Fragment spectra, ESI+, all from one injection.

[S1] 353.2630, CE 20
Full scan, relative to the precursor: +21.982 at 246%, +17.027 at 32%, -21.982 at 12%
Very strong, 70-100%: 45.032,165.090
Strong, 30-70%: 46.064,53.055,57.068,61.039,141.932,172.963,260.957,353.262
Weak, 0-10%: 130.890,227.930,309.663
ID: Ion formula probably C19H38NaO4+. Another ion of the same compound would help confirm this. Much of the strong signal is not assigned to this ion. RT 28.3 min.

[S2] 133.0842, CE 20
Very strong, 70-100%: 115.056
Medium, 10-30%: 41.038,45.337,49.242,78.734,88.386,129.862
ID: Ion formula probably C6H13O3+. A better scan would help confirm this. Much of the strong signal is not assigned to this ion. RT 28.3 min.

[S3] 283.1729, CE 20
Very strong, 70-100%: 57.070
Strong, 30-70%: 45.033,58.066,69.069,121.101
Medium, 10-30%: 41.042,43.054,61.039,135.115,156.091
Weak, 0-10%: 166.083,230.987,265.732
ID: Ion formula C12H27O7+; adduct and structure open. A better scan would help confirm this. The spectrum may be mixed. RT 28.3 min.
Structure candidates for C12H26O7 [M+H]+, most likely first: 30% Hexaethylene glycol, OCCOCCOCCOCCOCCOCCO; 70% something else
Assigned peaks: 135.115 C10H15+; 121.101 C9H13+; 69.069 C5H9+; 57.070 C4H9+; 45.033 C2H5O+; 43.054 C3H7+

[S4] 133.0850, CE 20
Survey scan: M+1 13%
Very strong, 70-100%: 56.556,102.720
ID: Ion formula probably C6H13O3+. A better scan would help confirm this. Much of the strong signal is not assigned to this ion. RT 28.4 min.

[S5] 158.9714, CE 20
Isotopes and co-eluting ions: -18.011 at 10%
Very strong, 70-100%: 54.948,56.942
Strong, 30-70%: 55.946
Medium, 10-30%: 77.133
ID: Likely iron adduct ion: FeC4H7O3+. A better scan would help confirm this. RT 28.4 min.

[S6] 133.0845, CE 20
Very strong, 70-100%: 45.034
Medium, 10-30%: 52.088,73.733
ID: Ion formula probably C6H13O3+. A better scan would help confirm this. RT 28.4 min.

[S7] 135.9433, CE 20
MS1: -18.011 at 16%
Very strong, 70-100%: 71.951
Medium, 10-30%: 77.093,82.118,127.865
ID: Reads as inorganic or metal-containing ion. RT 28.4 min.

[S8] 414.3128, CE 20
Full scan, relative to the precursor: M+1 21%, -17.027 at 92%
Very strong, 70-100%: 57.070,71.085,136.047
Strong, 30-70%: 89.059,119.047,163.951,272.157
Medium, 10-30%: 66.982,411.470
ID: Low-mass fragments fit 89.059 C4H9O2+, 71.085 C5H11+, 57.070 C4H9+. RT 28.4 min.

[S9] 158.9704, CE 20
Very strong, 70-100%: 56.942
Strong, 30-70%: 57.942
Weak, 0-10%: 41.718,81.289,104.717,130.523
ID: Reads as inorganic or metal-containing ion. A better scan would help confirm this. RT 28.4 min.

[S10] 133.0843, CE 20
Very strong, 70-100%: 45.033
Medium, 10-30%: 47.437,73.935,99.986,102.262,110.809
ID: Ion formula probably C6H13O3+. RT 28.5 min.
Assigned peaks: 45.033 C2H5O+ (loss of C4H8O2)

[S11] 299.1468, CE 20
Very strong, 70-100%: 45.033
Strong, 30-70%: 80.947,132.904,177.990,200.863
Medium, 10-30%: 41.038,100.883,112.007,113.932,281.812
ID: Low-mass fragments fit 45.033 C2H5O+, 41.038 C3H5+. The spectrum may be mixed. RT 28.5 min.

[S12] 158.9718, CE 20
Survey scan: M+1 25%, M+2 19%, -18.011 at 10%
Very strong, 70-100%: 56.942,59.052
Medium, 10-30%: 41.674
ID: Reads as inorganic or metal-containing ion. A better scan would help confirm this. RT 28.5 min.

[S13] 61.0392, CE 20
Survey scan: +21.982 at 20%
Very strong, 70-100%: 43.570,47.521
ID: Ion formula probably CH5N2O+. A better scan would help confirm this. Much of the strong signal is not assigned to this ion. RT 28.5 min.

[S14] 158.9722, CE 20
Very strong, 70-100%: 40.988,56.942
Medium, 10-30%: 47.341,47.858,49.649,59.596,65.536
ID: Likely iron adduct ion: FeC4H7O3+. A better scan would help confirm this. RT 28.5 min.

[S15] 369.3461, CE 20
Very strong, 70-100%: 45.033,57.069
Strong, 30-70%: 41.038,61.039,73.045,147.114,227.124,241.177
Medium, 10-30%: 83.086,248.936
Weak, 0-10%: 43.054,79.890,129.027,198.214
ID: Low-mass fragments fit 45.033 C2H5O+, 43.054 C3H7+, 41.038 C3H5+. RT 28.5 min.

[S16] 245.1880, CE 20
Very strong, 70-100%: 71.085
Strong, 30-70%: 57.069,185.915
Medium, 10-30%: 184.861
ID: Ion formula probably C17H25O+. RT 28.5 min.
Assigned peaks: 71.085 C5H11+; 57.069 C4H9+

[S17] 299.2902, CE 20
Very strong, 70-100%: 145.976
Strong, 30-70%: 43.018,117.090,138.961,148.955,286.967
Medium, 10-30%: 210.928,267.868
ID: Low-mass fragments fit 43.018 C2H3O+. The spectrum may be mixed. RT 28.6 min.

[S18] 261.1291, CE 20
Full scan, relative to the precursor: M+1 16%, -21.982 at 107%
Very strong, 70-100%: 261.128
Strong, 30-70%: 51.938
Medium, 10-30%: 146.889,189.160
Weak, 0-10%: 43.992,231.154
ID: Ion formula probably C10H22NaO6+. Another ion of the same compound would help confirm this. RT 28.6 min.

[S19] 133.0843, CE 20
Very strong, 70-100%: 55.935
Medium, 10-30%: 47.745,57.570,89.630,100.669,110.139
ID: Ion formula probably C6H13O3+. A better scan would help confirm this. Much of the strong signal is not assigned to this ion. RT 28.6 min.

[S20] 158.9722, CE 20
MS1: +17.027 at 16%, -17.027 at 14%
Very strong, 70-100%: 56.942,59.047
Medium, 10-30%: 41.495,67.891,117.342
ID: Reads as inorganic or metal-containing ion. A better scan would help confirm this. RT 28.6 min.

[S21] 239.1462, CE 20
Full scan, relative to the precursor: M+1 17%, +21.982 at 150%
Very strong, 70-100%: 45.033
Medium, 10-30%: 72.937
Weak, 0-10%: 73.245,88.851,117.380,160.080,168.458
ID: Ion formula probably C10H23O6+. A better scan would help confirm this. RT 28.6 min.
Structure candidates for C10H22O6 [M+H]+, most likely first: 7% pentaethylene glycol, OCCOCCOCCOCCOCCO; 3% COCCOCCOCOCCOCCO (in silico); 90% something else
Assigned peaks: 45.033 C2H5O+

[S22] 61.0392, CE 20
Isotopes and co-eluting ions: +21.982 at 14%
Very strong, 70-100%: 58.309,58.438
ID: Ion formula CH5N2O+; adduct and structure open. A better scan would help confirm this. RT 28.6 min.

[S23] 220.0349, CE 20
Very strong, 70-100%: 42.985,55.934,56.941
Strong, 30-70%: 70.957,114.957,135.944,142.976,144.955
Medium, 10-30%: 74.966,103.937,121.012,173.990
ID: Reads as inorganic or metal-containing ion. RT 28.6 min.

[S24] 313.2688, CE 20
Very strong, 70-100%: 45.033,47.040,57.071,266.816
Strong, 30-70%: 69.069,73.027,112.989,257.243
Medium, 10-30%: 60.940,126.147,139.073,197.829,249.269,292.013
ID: Low-mass fragments fit 73.027 C3H5O2+, 69.069 C5H9+, 45.033 C2H5O+. RT 28.6 min.

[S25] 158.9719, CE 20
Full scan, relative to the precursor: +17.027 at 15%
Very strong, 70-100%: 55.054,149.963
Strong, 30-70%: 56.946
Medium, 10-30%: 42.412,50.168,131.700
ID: Likely iron adduct ion: FeC4H7O3+. A better scan would help confirm this. RT 28.6 min.

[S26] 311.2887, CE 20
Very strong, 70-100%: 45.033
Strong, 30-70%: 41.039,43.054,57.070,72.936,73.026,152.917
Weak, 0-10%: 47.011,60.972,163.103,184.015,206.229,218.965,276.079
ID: Low-mass fragments fit 57.070 C4H9+, 45.033 C2H5O+, 43.054 C3H7+, 41.039 C3H5+. RT 28.7 min.

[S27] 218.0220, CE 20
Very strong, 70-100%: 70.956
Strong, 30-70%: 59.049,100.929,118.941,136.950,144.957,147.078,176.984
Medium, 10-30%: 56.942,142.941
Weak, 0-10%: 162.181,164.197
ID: Reads as inorganic or metal-containing ion. RT 28.7 min.

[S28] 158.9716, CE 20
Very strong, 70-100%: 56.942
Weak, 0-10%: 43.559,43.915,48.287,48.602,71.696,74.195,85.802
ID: Likely iron adduct ion: FeC4H7O3+. A better scan would help confirm this. RT 28.7 min.

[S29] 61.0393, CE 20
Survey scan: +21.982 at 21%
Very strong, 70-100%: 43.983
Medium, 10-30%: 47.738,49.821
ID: Ion formula CH5N2O+; adduct and structure open. A better scan would help confirm this. Much of the strong signal is not assigned to this ion. RT 28.7 min.

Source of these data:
Organism or sample type: Homo sapiens
Mass spectrometer: Bruker TIMS tof MS
Sample: extract: FASP residue (concentrate); material: urine; chromatography: Reversed phase; Bruker Intensity Solo 1.8 C18-2 (2.1 × 100 mm 1.8 μm 90 Å)
Study: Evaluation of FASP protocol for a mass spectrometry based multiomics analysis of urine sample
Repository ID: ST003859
